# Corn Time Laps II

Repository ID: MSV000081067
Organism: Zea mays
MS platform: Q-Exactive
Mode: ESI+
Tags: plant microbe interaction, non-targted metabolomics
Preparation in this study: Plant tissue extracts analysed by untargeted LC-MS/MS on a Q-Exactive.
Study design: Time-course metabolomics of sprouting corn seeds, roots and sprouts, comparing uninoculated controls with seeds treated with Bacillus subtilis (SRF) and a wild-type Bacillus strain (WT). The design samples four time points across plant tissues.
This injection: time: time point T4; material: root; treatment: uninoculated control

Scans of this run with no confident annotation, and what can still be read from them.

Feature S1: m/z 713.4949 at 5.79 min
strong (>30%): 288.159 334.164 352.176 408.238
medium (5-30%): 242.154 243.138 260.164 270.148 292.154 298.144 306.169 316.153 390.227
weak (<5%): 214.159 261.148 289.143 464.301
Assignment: Ranked ion formulas (unconfirmed): C38H69N2O10+, score 0.18.

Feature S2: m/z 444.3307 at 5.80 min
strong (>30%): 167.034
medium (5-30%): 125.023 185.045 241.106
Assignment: Ion formula probably C22H47NNaO6+. Another ion of the same compound would help confirm this.

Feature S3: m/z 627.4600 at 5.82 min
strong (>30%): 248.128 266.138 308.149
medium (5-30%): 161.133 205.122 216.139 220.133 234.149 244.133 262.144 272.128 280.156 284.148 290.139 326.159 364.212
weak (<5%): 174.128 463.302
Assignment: Ion formula probably C37H64NaO6+. Another ion of the same compound would help confirm this. Some main peaks are unassigned, so the spectrum may be mixed.
